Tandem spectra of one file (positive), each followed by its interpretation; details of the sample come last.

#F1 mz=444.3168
101.0596|10000 = C5H9O2+ / 115.0752|8164 = C6H11O2+ / 97.0647|3264 = C6H9O+ / 87.0440|1414 = C4H7O2+ / 89.0597|1345 = C4H9O2+ / 83.0492|1160 = C5H7O+ / 159.1015|1034 = C8H15O3+ / 217.1434|948 = C11H21O4+ / 141.0908|947 = C8H13O2+ / 117.0909|837 = C6H13O2+ / 103.0752|829 = C5H11O2+ / 133.0859|643 = C6H13O3+ / 87.0805|483 = C5H11O+ / 333.2271|460 = C17H33O6+ / 275.1847|429 / 99.0440|340 / 127.0750|294 / 173.1171|292
Tentative composition C20H46NO9+. A better scan would help confirm this. It comes off at 3.6 min.

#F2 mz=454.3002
103.0753|10000 = C5H11O2+ / 102.0549|5342 = C4H8NO2+ / 117.0909|3535 = C6H13O2+ / 161.1172|3508 = C8H17O3+ / 101.0596|2058 = C5H9O2+ / 115.0753|1501 = C6H11O2+ / 219.1591|1338 = C11H23O4+ / 89.0597|1016 = C4H9O2+ / 175.1328|920 = C9H19O3+ / 411.2950|845 = C20H43O8+ (HNCO lost) / 88.0394|591 = C3H6NO2+ / 142.0861|495 = C7H12NO2+ / 97.0648|450 = C6H9O+ / 87.0442|433 = C4H7O2+ / 99.0803|408 = C6H11O+ / 133.0857|397 / 277.2014|354 / 447.3448|327
Tentative composition C21H44NO9+. It comes off at 3.8 min.

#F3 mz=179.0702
147.0439|10000 = C9H7O2+ (CH4O lost) / 119.0490|3723 = C8H7O+ (C2H4O2 lost) / 179.0702|2915 = C10H11O3+ (precursor) / 133.1011|2886 / 105.0698|2389 = C8H9+ (C2H2O3 lost) / 119.0853|1970 / 91.0542|1740 = C7H7+ (C3H4O3 lost) / 161.0960|1698 / 161.0594|1221 = C10H9O2+ (H2O lost) / 137.0959|1158 / 151.1114|1035 / 133.0647|845 = C9H9O+ (CH2O2 lost) / 109.0646|809 = C7H9O+ (C3H2O2 lost) / 121.0646|712 = C8H9O+ (C2H2O2 lost) / 161.1323|708 / 135.0804|684 = C9H11O+ (CO2 lost) / 151.0751|652 = C9H11O2+ (CO lost) / 93.0697|638 = C7H9+ (C3H2O3 lost)
[M+H]+ of C10H10O3; a weak lead is Methyl 4-hydroxycinnamate, COC(=O)C=Cc1ccc(O)cc1 or something close to it. It comes off at 3.5 min.
Candidates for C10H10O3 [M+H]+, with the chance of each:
- Methyl 4-hydroxycinnamate, COC(=O)C=Cc1ccc(O)cc1, p=20%
- Coniferyl aldehyde, COc1cc(C=CC=O)ccc1O, p=7%
- none of these, p=73%

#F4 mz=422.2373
213.1120|10000 = C11H17O4+ / 387.2011|9966 = C19H31O8+ (H2O + NH3 lost) / 227.1277|7134 = C12H19O4+ / 245.1382|5483 = C12H21O5+ / 217.1068|5083 = C10H17O5+ / 83.0857|4780 = C6H11+ / 143.0701|3896 = C7H11O3+ / 175.0965|3887 = C8H15O4+ / 125.0962|3821 = C8H13O+ / 189.1122|3757 = C9H17O4+ / 231.1226|3645 = C11H19O5+ / 111.0804|2776 = C7H11O+ / 157.0860|2559 = C8H13O3+ / 97.1011|2174 = C7H13+ / 199.0963|1998 = C10H15O4+ / 125.0596|1638 = C7H9O2+ / 161.0808|1381 = C7H13O4+ / 369.1899|1362 = C19H29O7+ (2 H2O + NH3 lost)
Tentative composition C19H36NO9+. It comes off at 3.9 min.

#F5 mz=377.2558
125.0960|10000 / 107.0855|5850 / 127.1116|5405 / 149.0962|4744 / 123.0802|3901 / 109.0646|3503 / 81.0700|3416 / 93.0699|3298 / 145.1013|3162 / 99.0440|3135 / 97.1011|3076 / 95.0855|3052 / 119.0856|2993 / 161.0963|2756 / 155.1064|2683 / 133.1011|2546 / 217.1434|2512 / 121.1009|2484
Low-mass fragments fit 155.1064 C9H15O2+, 149.0962 C10H13O+, 145.1013 C11H13+, 133.1011 C10H13+, 127.1116 C8H15O+, 125.0960 C8H13O+, 123.0802 C8H11O+, 121.1009 C9H13+, 119.0856 C9H11+, 109.0646 C7H9O+, 107.0855 C8H11+, 99.0440 C5H7O2+, 97.1011 C7H13+, 95.0855 C7H11+, 93.0699 C7H9+, 81.0700 C6H9+. Formula candidates: C18H38N2O4P+, score 0.26. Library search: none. It comes off at 4.0 min.

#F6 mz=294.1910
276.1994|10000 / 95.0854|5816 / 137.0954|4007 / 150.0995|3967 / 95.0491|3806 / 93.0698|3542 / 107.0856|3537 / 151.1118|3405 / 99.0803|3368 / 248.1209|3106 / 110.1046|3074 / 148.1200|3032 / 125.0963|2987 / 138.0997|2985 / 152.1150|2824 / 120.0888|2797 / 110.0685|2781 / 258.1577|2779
Tentative composition C13H28NO6+. A better scan would help confirm this. It comes off at 3.6 min.

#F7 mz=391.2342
125.0963|10000 = C8H13O+ / 83.0856|7844 = C6H11+ / 149.0235|7777 = C8H5O3+ / 111.0805|5415 = C7H11O+ / 373.2286|4895 / 107.0854|4716 = C8H11+ / 97.1011|4442 = C7H13+ / 245.1372|4083 = C12H21O5+ / 135.0805|3862 = C9H11O+ / 189.1118|3763 = C9H17O4+ / 123.0802|3713 = C8H11O+ / 119.0855|3686 = C9H11+ / 109.0649|3643 = C7H9O+ / 93.0698|3396 = C7H9+ / 175.0961|3389 = C8H15O4+ / 99.0440|3200 = C5H7O2+ / 227.1258|2940 / 149.0961|2719 = C10H13O+
Tentative composition C19H35O8+. It comes off at 3.9 min.

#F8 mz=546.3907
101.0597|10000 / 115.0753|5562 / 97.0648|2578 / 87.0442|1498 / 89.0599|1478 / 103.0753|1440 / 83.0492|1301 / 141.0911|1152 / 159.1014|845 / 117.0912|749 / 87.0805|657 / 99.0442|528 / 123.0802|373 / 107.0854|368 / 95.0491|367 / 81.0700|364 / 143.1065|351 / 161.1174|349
Formula candidates: C29H57NO6P+, score 0.54. Top candidate: [M+H]+ of C29H56NO6P. If C29H57NO6P+: fragments: 159.1014 C8H15O3+, 141.0911 C8H13O2+, 117.0912 C6H13O2+, 115.0753 C6H11O2+, 103.0753 C5H11O2+, 101.0597 C5H9O2+, 99.0442 C5H7O2+, 97.0648 C6H9O+, 87.0805 C5H11O+, 87.0442 C4H7O2+, 83.0492 C5H7O+. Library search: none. It comes off at 3.9 min.

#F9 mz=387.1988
83.0856|10000 = C6H11+ / 175.0965|4729 = C8H15O4+ / 387.2017|4688 = C19H31O8+ (precursor) / 111.0804|4634 = C7H11O+ / 143.0702|3884 = C7H11O3+ / 125.0961|3000 = C8H13O+ / 97.1012|2786 = C7H13+ / 157.0859|2241 = C8H13O3+ / 213.1120|2097 = C11H17O4+ / 189.1121|1665 = C9H17O4+ / 97.0647|1349 = C6H9O+ / 79.0544|1207 = C6H7+ / 125.0597|1184 = C7H9O2+ / 227.1277|1039 = C12H19O4+ / 137.0597|952 = C8H9O2+ / 107.0855|862 = C8H11+ / 139.0752|822 = C8H11O2+ / 129.0910|779 = C7H13O2+
Tentative composition C19H31O8+. It comes off at 3.9 min.

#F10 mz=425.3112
117.0909|10000 = C6H13O2+ / 175.1328|2703 = C9H19O3+ / 115.0753|1139 = C6H11O2+ / 99.0803|582 = C6H11O+ / 233.1749|537 = C12H25O4+ / 97.0647|360 / 101.0959|355 / 251.1849|309 / 81.0699|300 / 125.0961|273 / 111.0803|270 / 107.0853|226 / 95.0491|215 / 93.0698|205 / 167.1066|202
Tentatively PPG (7), CC(O)COC(C)COC(C)COC(C)COC(C)COC(C)COC(C)CO (C21H44O8, [M+H]+). Class: Organooxygen compounds. It comes off at 4.0 min.
Candidates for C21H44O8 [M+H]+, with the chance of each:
- PPG (7), CC(O)COC(C)COC(C)COC(C)COC(C)COC(C)COC(C)CO, p=67%
- CC(O)COCC(C)OCC(C)OCC(C)OCC(C)OCC(C)OCC(C)O, p=7%
- OCCCOCCCOCCCOCCCOCCCOCCCOCCCO, p=6%
- none of these, p=20%

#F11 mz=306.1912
91.0541|10000 = C7H7+ / 214.1807|4027 = C12H24NO2+ (C2H4O4 lost) / 225.1481|3254 = C13H21O3+ (CH7NO3 lost) / 133.1010|2056 = C10H13+ / 119.0853|1916 = C9H11+ / 243.1589|1720 = C13H23O4+ (CH5NO2 lost) / 288.1663|1680 / 99.0438|1604 = C5H7O2+ / 161.0960|1345 = C11H13O+ / 162.0991|1228 / 179.1058|1198 = C11H15O2+ / 288.1979|1061 / 95.0854|1013 = C7H11+ / 85.0280|940 = C4H5O2+ / 225.1120|905 = C12H17O4+ (C2H11NO2 lost) / 95.0487|850 = C6H7O+ / 93.0697|814 = C7H9+ / 189.0902|726 = C12H13O2+
Tentative composition C14H28NO6+. Another ion of the same compound would help confirm this. It comes off at 3.7 min.

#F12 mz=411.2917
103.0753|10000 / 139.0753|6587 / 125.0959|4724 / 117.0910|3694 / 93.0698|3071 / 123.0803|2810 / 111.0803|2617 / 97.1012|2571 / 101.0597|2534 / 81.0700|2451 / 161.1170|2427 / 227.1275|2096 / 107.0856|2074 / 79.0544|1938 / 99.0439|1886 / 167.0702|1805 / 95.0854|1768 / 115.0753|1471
Low-mass fragments fit 161.1170 C8H17O3+, 125.0959 C8H13O+, 123.0803 C8H11O+, 117.0910 C6H13O2+, 115.0753 C6H11O2+, 111.0803 C7H11O+, 107.0856 C8H11+, 103.0753 C5H11O2+, 101.0597 C5H9O2+, 99.0439 C5H7O2+, 97.1012 C7H13+, 95.0854 C7H11+, 93.0698 C7H9+, 81.0700 C6H9+, 79.0544 C6H7+. Formula candidates: C24H43O3S+, score 0.20. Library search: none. It comes off at 3.8 min.

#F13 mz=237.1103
237.1098|10000 = C11H18NaO4+ (precursor) / 109.0647|1759 = C7H9O+ / 219.1377|1411 / 131.0855|1146 = C10H11+ / 204.0414|1121 / 81.0699|1052 = C6H9+ / 149.0958|1030 = C10H13O+ (CH5NaO3 lost) / 222.0525|1006 / 95.0493|921 = C6H7O+ / 93.0698|894 = C7H9+ / 95.0853|888 = C7H11+ / 145.1012|857 = C11H13+ (H5NaO4 lost) / 191.1065|853 / 121.1010|822 = C9H13+ / 107.0856|804 = C8H11+ / 135.0805|801 = C9H11O+ / 163.1115|735 = C11H15O+ (H3NaO3 lost) / 139.0753|728 = C8H11O2+ (C3H7NaO2 lost)
Tentative composition C11H18NaO4+. Another ion of the same compound would help confirm this. It comes off at 3.6 min.

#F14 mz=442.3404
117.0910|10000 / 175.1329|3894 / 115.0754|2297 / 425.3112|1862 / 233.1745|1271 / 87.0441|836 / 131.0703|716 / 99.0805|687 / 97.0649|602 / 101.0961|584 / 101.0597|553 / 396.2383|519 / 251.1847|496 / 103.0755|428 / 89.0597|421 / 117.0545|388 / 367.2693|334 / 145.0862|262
Low-mass fragments fit 131.0703 C6H11O3+, 117.0910 C6H13O2+, 115.0754 C6H11O2+, 101.0961 C6H13O+, 101.0597 C5H9O2+, 99.0805 C6H11O+, 97.0649 C6H9O+, 87.0441 C4H7O2+. No formula scored well. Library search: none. It comes off at 4.0 min.

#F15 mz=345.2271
83.0856|10000 = C6H11+ / 97.1011|4910 = C7H13+ / 217.1432|3840 = C11H21O4+ / 125.0960|3467 = C8H13O+ / 111.0804|2776 = C7H11O+ / 79.0544|2457 = C6H7+ / 93.0698|2217 = C7H9+ / 107.0854|2200 = C8H11+ / 129.0908|1809 = C7H13O2+ / 345.2274|1736 = C18H33O6+ (precursor) / 81.0699|1261 = C6H9+ / 91.0541|736 = C7H7+ / 143.1064|677 = C8H15O2+ / 83.0493|594 = C5H7O+ / 313.1066|533 / 185.1167|458 = C10H17O3+ / 199.1330|455 = C11H19O3+ / 203.1279|443 = C10H19O4+
Tentative composition C18H33O6+. It comes off at 3.7 min.

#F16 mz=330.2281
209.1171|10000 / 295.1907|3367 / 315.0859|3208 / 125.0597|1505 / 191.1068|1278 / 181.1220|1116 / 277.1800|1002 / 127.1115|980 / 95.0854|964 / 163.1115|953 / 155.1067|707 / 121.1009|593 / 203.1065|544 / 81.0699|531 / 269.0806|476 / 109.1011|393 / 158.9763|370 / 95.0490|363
C17H32NO5+; most likely C17H28O5 as [M+NH4]+. No structure assigned. Much of the strong signal is not assigned to this ion. It comes off at 3.8 min.

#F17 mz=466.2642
431.2273|10000 = C21H35O9+ (H2O + NH3 lost) / 227.1277|9106 = C12H19O4+ / 95.0855|5103 = C7H11+ / 125.0960|4834 = C8H13O+ / 189.1120|4485 = C9H17O4+ / 213.1118|3872 = C11H17O4+ / 413.2157|3547 = C21H33O8+ (2 H2O + NH3 lost) / 245.1386|3179 = C12H21O5+ / 159.1016|2966 = C8H15O3+ / 261.1328|2896 = C12H21O6+ / 97.1012|2727 = C7H13+ / 83.0856|2340 = C6H11+ / 141.0907|2122 = C8H13O2+ / 173.1173|2069 = C9H17O3+ / 385.2224|1973 = C20H33O7+ (CH7NO3 lost) / 109.1013|1486 = C8H13+ / 171.1012|1447 = C9H15O3+ / 111.0804|1436 = C7H11O+
Tentative composition C21H40NO10+. It comes off at 3.9 min.

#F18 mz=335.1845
335.1832|10000 = C17H28NaO5+ (precursor) / 277.1440|2827 / 125.0961|2279 = C8H13O+ / 123.0804|1989 = C8H11O+ / 151.0753|1769 = C9H11O2+ / 149.0961|1691 = C10H13O+ / 107.0856|1475 = C8H11+ / 317.1746|1392 / 93.0700|1344 = C7H9+ / 135.0805|1317 = C9H11O+ / 109.0647|1190 = C7H9O+ / 95.0855|1125 = C7H11+ / 317.2116|1096 / 133.1013|1037 = C10H13+ / 123.0440|1032 = C7H7O2+ / 161.0959|969 = C11H13O+ / 299.1642|921 / 167.0700|920 = C9H11O3+
Tentative composition C17H28NaO5+. A better scan would help confirm this. It comes off at 3.9 min.

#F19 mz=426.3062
115.0753|10000 = C6H11O2+ / 101.0597|5439 = C5H9O2+ / 103.0753|4656 = C5H11O2+ / 97.0648|2700 = C6H9O+ / 161.1171|1483 = C8H17O3+ / 117.0910|1313 = C6H13O2+ / 219.1592|640 = C11H23O4+ / 87.0805|617 = C5H11O+ / 159.1015|366 / 175.1328|322 / 333.2268|265 / 173.1168|240 / 117.0544|240 / 217.1440|239 / 101.0961|223 / 99.0803|203
C20H44NO8+; most likely C20H40O8 as [M+NH4]+. No structure assigned. It comes off at 3.8 min.

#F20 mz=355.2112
355.2114|10000 = C19H31O6+ (precursor) / 83.0857|8535 = C6H11+ / 175.0965|5298 = C8H15O4+ / 125.0961|5088 = C8H13O+ / 111.0804|4614 = C7H11O+ / 139.0752|4373 = C8H11O2+ / 97.1012|4038 = C7H13+ / 157.0860|3059 = C8H13O3+ / 189.1121|2600 = C9H17O4+ / 129.0909|1912 = C7H13O2+ / 107.0855|1552 = C8H11+ / 79.0544|1241 = C6H7+ / 93.0698|1212 = C7H9+ / 153.0910|950 = C9H13O2+ / 95.0855|931 = C7H11+ / 81.0700|912 = C6H9+ / 171.1017|664 = C9H15O3+ / 121.0646|605 = C8H9O+
Tentative composition C19H31O6+. It comes off at 3.9 min.

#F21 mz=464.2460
139.0753|10000 = C8H11O2+ / 227.1277|7798 = C12H19O4+ / 167.0701|4443 = C9H11O3+ / 245.1383|3958 = C12H21O5+ / 125.0960|3157 = C8H13O+ / 189.1119|3040 = C9H17O4+ / 429.2112|3027 = C21H33O9+ (H2O + NH3 lost) / 411.2006|2461 = C21H31O8+ (2 H2O + NH3 lost) / 97.1012|2002 = C7H13+ / 241.1071|1942 = C12H17O5+ / 93.0699|1418 = C7H9+ / 111.0804|1387 = C7H11O+ / 446.2827|1125 / 171.1015|825 = C9H15O3+ / 121.0648|824 = C8H9O+ / 83.0857|815 = C6H11+ / 259.1169|738 = C12H19O6+ / 107.0855|723 = C8H11+
Tentative composition C21H38NO10+. It comes off at 3.8 min.

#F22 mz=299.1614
99.0440|10000 = C5H7O2+ / 199.0728|6963 = C6H16O5P+ / 101.0960|5010 = C6H13O+ / 83.0855|3428 = C6H11+ / 98.9841|2317 = H4O4P+ / 143.0106|2112 = C2H8O5P+ / 137.0961|1899 = C9H13O+ / 125.0598|1849 = C7H9O2+ / 95.0855|1552 = C7H11+ / 107.0852|1528 = C8H11+ / 125.0960|1503 = C8H13O+ / 81.0702|1340 = C6H9+ / 123.0800|1329 = C8H11O+ / 111.0803|1307 = C7H11O+ / 93.0698|1155 = C7H9+ / 147.0801|1057 = C10H11O+ / 263.1645|991 / 133.1009|965 = C10H13+
Likely Bis(2-butoxyethyl) hydrogen phosphate, CCCCOCCOP(=O)(O)OCCOCCCC or a close isomer (C12H27O6P, [M+H]+). Class: Organic phosphoric acids and derivatives. It comes off at 3.6 min.
Candidates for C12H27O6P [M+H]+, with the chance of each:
- Bis(2-butoxyethyl) hydrogen phosphate, CCCCOCCOP(=O)(O)OCCOCCCC, p=42%
- none of these, p=58%

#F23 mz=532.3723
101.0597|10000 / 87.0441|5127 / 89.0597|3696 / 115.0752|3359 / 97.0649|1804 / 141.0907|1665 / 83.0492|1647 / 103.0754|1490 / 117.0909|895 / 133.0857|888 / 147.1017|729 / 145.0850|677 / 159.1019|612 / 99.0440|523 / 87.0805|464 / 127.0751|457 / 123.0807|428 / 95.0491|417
Low-mass fragments fit 159.1019 C8H15O3+, 147.1017 C7H15O3+, 133.0857 C6H13O3+, 117.0909 C6H13O2+, 115.0752 C6H11O2+, 103.0754 C5H11O2+, 101.0597 C5H9O2+, 99.0440 C5H7O2+, 97.0649 C6H9O+, 89.0597 C4H9O2+, 87.0441 C4H7O2+, 83.0492 C5H7O+. No formula scored well. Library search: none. It comes off at 3.6 min.

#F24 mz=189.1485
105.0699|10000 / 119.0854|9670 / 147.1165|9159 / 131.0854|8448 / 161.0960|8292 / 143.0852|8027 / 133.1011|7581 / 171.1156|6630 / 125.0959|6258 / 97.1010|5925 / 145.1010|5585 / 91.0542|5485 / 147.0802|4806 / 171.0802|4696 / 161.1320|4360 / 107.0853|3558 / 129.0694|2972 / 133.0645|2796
C10H21O3+; most likely C10H20O3 as [M+H]+. No structure assigned. It comes off at 4.0 min.

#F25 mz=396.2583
131.0702|10000 = C6H11O3+ / 87.0440|4202 = C4H7O2+ / 115.0754|2118 = C6H11O2+ / 101.0597|2115 = C5H9O2+ / 103.0752|1892 = C5H11O2+ / 97.0649|816 = C6H9O+ / 189.1123|392 / 85.0650|386 / 81.0700|242 / 125.0956|239 / 99.0440|228
Tentative composition C18H38NO8+. It comes off at 3.8 min.

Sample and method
Study organism: Homo sapiens
Mass spectrometer: Q Exactive
Preparation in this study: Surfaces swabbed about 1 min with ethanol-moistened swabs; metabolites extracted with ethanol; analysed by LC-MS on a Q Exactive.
Extract: ethanol
Material: surface swab
Setting: house
Data set: Homechem LCMS data
